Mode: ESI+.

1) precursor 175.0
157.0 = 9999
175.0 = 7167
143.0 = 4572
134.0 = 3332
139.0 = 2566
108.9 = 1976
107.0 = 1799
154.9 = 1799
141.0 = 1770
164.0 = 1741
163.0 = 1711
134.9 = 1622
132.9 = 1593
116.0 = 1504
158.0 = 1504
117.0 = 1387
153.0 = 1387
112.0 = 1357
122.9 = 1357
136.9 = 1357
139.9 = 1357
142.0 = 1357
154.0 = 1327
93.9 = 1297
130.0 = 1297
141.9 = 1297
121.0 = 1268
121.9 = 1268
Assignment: Likely inorganic or metal-containing ion. RT = 18.4 min

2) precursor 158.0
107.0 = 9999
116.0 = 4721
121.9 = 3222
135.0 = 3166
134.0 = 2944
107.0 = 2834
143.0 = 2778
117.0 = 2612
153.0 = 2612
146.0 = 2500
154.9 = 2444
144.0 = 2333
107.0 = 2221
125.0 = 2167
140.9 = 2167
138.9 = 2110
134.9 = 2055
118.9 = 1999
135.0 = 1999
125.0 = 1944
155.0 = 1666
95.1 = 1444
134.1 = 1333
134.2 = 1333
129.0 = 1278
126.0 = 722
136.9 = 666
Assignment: Likely inorganic or metal-containing ion. RT = 18.5 min

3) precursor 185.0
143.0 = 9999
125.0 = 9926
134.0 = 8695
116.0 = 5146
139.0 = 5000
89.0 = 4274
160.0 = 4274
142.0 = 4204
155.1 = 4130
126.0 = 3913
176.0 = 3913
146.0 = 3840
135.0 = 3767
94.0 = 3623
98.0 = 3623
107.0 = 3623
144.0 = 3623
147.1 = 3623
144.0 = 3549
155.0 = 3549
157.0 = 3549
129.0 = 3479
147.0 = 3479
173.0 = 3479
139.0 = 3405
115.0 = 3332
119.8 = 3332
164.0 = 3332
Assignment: Likely inorganic or metal-containing ion. RT = 18.2 min

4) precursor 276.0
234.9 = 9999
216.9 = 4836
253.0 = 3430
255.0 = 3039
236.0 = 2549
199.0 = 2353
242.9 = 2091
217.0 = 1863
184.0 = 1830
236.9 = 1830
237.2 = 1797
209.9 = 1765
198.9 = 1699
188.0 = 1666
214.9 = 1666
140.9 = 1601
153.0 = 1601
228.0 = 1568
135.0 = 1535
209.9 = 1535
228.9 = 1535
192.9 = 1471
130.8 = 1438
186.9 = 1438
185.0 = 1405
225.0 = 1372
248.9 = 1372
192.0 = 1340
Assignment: Likely inorganic or metal-containing ion. RT = 18.7 min

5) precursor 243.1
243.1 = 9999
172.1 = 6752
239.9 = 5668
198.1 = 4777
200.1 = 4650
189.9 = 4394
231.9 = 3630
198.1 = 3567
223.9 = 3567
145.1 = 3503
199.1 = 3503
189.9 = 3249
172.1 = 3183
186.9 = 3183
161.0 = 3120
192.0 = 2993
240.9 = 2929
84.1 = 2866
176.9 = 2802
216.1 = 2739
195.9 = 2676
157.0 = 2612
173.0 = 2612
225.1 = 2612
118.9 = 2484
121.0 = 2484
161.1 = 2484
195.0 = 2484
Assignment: Assigned ions: 225.1 C12H9N4O+, 200.1 C11H10N3O+, 198.1 C11H8N3O+. Ion formula probably C12H11N4O2+. RT = 18.2 min

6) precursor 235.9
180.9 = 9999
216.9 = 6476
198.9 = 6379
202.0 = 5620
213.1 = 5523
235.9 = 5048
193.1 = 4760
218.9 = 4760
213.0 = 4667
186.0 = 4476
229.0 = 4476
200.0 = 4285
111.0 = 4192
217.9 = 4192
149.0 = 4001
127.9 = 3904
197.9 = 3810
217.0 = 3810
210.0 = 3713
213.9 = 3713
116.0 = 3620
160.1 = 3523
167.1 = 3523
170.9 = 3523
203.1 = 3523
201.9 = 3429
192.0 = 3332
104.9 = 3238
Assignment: Likely inorganic or metal-containing ion. RT = 18.7 min

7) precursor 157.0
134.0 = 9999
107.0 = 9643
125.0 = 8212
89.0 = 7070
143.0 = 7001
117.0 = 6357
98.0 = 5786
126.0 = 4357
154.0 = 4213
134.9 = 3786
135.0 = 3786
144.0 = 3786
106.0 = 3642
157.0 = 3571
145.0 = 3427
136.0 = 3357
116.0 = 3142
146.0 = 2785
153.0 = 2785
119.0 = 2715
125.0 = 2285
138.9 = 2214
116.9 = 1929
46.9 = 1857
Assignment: Likely inorganic or metal-containing ion. RT = 18.3 min

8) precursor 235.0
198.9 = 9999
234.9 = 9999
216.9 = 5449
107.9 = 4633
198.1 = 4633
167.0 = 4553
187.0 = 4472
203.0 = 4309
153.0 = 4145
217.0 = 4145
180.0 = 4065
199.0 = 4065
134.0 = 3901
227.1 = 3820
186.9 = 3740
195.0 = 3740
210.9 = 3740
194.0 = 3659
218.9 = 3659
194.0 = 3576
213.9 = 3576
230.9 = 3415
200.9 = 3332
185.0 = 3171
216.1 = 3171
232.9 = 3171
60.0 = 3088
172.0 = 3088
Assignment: Likely inorganic or metal-containing ion. RT = 18.7 min

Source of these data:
Organism: Mus musculus
Acquired on: maXis
Material: brain
Dataset: Autism MIA mouse model 20140808
Accession: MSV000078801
